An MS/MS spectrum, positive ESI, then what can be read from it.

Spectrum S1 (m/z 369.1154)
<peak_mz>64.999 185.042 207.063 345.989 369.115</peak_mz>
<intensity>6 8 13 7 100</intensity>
Ion C15H22NaO9+, likely [M+Na]+ of C15H22O9; structure open. It comes off at 0.6 min.
Peak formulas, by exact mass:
  64.999: C2H2NaO+
  185.042: C6H10NaO5+
  207.063: C9H12NaO4+
  369.115: C15H22NaO9+ precursor

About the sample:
Source given for the study: environmental samples
Mass spectrometer: Q Exactive
Preparation in this study: Extraction in 7:3 MeOH:water (bulk) or 9:1 ethanol:water (swabs), Oasis HLB SPE, Vanquish UHPLC Kinetex C18, Q Exactive positive-mode DDA.
Study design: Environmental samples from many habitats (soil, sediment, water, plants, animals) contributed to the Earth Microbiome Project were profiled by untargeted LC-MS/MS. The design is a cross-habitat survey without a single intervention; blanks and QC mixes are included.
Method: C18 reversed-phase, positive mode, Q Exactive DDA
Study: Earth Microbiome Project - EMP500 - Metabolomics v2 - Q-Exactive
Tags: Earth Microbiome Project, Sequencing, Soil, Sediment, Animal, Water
